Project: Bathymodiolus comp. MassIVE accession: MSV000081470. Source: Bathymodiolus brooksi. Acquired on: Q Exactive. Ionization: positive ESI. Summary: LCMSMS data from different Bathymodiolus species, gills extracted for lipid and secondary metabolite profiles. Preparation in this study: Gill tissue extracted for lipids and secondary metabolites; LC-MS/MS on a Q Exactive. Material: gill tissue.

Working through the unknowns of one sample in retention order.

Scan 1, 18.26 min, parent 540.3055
59.050 (0.07)(C3H7O+) 86.097 (0.20)(C5H12N+) 99.044 (0.02) 101.060 (0.02) 104.107 (1.00)(C5H14NO+) 105.110 (0.03) 146.982 (0.24)(C2H5NaO4P+) 184.074 (0.03) 223.947 (0.03) 259.205 (0.05)(C18H27O+) 325.132 (0.16) 326.134 (0.03) 335.258 (0.05)(C19H36NaO3+) 357.240 (0.04) 437.208 (0.04) 479.134 (0.05) 481.232 (0.95) 482.235 (0.10)
Result: Ion C26H48NNaO7P+, likely [M+Na]+ of C26H48NO7P; structure open. Confidence 0.98.

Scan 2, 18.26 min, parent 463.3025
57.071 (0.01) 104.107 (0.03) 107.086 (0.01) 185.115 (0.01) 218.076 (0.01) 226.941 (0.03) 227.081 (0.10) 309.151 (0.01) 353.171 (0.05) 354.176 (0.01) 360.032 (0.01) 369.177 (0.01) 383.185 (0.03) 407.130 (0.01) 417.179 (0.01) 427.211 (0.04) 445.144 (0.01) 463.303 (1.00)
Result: Ion formula probably C25H44NaO6+. Another ion of the same compound would help confirm this.

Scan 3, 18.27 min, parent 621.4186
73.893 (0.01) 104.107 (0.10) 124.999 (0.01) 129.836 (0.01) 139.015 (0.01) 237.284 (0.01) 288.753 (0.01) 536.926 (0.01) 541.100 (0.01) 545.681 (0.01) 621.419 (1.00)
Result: Composition C30H62NaO11+; not identified further. Another ion of the same compound would help confirm this.

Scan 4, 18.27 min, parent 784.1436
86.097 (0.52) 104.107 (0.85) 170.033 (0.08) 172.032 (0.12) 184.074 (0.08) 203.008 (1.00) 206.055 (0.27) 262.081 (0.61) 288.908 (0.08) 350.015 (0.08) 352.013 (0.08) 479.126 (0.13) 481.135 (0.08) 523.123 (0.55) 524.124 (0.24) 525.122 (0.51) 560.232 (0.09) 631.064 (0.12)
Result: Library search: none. Formula: undetermined. By mass alone: 104.107 C5H14NO+, 86.097 C5H12N+.

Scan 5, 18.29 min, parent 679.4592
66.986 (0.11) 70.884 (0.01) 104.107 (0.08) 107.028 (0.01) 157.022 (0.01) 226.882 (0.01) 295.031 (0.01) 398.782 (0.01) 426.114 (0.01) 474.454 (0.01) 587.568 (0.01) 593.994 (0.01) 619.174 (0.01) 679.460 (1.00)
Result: Ion formula probably C33H68NaO12+. Another ion of the same compound would help confirm this.

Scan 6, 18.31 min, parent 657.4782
57.034 (0.08)(C3H5O+) 57.071 (0.06)(C4H9+) 59.050 (1.00)(C3H7O+) 71.086 (0.16)(C5H11+) 79.097 (0.04) 86.097 (0.04) 89.060 (0.30)(C4H9O2+) 101.060 (0.26)(C5H9O2+) 104.107 (0.40) 115.075 (0.05)(C6H11O2+) 117.091 (0.26)(C6H13O2+) 133.086 (0.06)(C6H13O3+) 156.151 (0.04) 268.263 (0.35) 329.318 (0.06) 425.790 (0.04) 554.096 (0.05) 636.924 (0.05)
Result: [M+H]+ of C33H68O12; probably PPG (11), CC(O)COC(C)COC(C)COC(C)COC(C)COC(C)COC(C)COC(C)COC(C)COC(C)COC(C)CO or a near isomer. Confidence 0.88.
Candidates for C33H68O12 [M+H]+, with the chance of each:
0.46 PPG (11), CC(O)COC(C)COC(C)COC(C)COC(C)COC(C)COC(C)COC(C)COC(C)COC(C)COC(C)CO
0.54 other

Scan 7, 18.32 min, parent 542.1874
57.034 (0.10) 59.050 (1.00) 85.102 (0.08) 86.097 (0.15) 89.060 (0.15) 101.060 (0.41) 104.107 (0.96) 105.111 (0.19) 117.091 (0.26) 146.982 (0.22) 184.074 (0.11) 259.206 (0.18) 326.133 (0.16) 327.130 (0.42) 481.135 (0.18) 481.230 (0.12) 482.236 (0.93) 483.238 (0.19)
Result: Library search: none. Formula: undetermined. By mass alone: 117.091 C6H13O2+, 104.107 C5H14NO+, 101.060 C5H9O2+, 89.060 C4H9O2+, 86.097 C5H12N+, 85.102 C6H13+, 57.034 C3H5O+.

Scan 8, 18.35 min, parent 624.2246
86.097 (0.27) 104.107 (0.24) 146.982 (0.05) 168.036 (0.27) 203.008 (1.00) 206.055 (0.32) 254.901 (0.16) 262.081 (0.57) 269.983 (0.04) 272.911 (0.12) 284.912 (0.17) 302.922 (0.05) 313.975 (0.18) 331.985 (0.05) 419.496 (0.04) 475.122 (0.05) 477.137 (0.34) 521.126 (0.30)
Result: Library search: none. Formula: undetermined. By mass alone: 104.107 C5H14NO+, 86.097 C5H12N+.

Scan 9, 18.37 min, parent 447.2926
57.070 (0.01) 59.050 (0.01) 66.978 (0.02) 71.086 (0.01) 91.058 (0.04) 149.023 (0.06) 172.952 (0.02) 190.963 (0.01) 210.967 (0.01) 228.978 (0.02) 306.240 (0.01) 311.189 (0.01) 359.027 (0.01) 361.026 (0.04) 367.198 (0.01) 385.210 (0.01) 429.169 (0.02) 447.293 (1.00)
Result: Composition C21H44NaO8+; not identified further. Another ion of the same compound would help confirm this.

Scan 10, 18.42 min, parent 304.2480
69.071 (0.27)(C5H9+) 111.117 (1.00)(C8H15+) 112.120 (0.05) 199.169 (0.07)(C12H23O2+) 227.869 (0.05) 228.840 (0.04) 233.880 (0.08) 240.232 (0.07) 241.236 (0.15) 242.239 (0.45) 243.241 (0.05) 246.888 (0.04) 254.881 (0.05) 259.859 (0.28) 260.876 (0.05) 275.891 (0.04) 277.870 (0.06) 290.840 (0.18)
Result: [M+NH4]+ of C16H30O4; best candidate, uncertain: 2,2,4-Trimethyl-1,3-pentadienol diisobutyrate, CC(C)C(=O)OCC(C)(C)C(OC(=O)C(C)C)C(C)C. Confidence 0.69.
Candidates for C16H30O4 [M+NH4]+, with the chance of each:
0.69 2,2,4-Trimethyl-1,3-pentadienol diisobutyrate, CC(C)C(=O)OCC(C)(C)C(OC(=O)C(C)C)C(C)C
0.05 (3-butanoyloxy-2,2,4-trimethylpentyl) butanoate, CCCC(=O)OCC(C)(C)C(OC(=O)CCC)C(C)C
0.26 other

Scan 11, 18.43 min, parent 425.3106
57.034 (0.07)(C3H5O+) 57.071 (0.02) 59.050 (1.00)(C3H7O+) 66.926 (0.04) 71.086 (0.02) 89.060 (0.04)(C4H9O2+ (*COC(C)CO)) 101.060 (0.12)(C5H9O2+) 104.107 (0.03) 115.076 (0.03) 117.091 (0.23)(C6H13O2+) 175.133 (0.03) 204.088 (0.04) 206.103 (0.02) 266.248 (0.04) 281.137 (0.02) 284.258 (0.05) 331.193 (0.04) 365.192 (0.08)
Result: [M+H]+ of C21H44O8, probably PPG (7), CC(O)COC(C)COC(C)COC(C)COC(C)COC(C)COC(C)CO. Class: Organooxygen compounds. Confidence 0.71.
Candidates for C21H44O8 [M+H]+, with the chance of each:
0.71 PPG (7), CC(O)COC(C)COC(C)COC(C)COC(C)COC(C)COC(C)CO
0.29 other

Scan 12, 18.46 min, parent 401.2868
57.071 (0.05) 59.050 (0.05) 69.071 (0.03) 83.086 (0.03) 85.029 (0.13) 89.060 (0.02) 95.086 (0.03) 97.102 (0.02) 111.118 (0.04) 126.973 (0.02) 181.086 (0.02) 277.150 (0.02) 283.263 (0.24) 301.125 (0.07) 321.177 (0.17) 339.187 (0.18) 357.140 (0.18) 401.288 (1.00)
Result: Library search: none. Formula: undetermined. By mass alone: 111.118 C8H15+, 97.102 C7H13+, 95.086 C7H11+, 89.060 C4H9O2+, 85.029 C4H5O2+, 83.086 C6H11+, 69.071 C5H9+.

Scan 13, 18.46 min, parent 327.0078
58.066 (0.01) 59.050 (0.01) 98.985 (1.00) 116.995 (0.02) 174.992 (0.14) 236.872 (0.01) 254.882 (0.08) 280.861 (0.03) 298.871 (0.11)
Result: Ion formula probably C9H19Cl3O4P+.

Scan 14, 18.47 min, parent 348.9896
57.071 (0.12)(C4H9+) 59.050 (0.04)(C3H7O+) 69.071 (0.05)(C5H9+) 81.070 (0.04) 83.086 (0.04) 97.101 (0.03) 99.117 (0.03) 101.060 (0.05) 123.055 (0.04) 139.016 (0.46) 196.974 (0.17) 215.024 (0.11) 272.874 (0.24) 272.982 (1.00) 313.013 (0.05)(C9H17Cl2NaO4P+ loss of HCl) 324.839 (0.03) 334.835 (0.03) 348.990 (0.68)(C9H18Cl3NaO4P+ (precursor))
Result: [M+Na]+ of C9H18Cl3O4P; probably Tris(1-chloro-2-propyl)phosphate, CC(CCl)OP(=O)(OC(C)CCl)OC(C)CCl or a near isomer. Class: Organic phosphoric acids and derivatives. Confidence 0.79.
Candidates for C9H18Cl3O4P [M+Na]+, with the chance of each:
0.46 Tris(1-chloro-2-propyl)phosphate, CC(CCl)OP(=O)(OC(C)CCl)OC(C)CCl
0.09 Tris(3-chloropropyl) phosphate, O=P(OCCCCl)(OCCCCl)OCCCCl
0.06 Tris(2-chloropropyl) phosphate, CC(Cl)COP(=O)(OCC(C)Cl)OCC(C)Cl
0.05 bis(1-chloropropan-2-yl) 2-chloropropyl phosphate, CC(Cl)COP(=O)(OC(C)CCl)OC(C)CCl
0.34 other

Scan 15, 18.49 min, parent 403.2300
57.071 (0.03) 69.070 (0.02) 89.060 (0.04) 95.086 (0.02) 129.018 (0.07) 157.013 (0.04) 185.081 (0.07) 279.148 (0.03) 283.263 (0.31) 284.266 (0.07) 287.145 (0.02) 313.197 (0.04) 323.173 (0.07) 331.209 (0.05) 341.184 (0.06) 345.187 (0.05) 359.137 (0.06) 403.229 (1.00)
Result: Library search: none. Formula: undetermined. By mass alone: 129.018 C5H5O4+, 95.086 C7H11+, 89.060 C4H9O2+, 69.070 C5H9+.
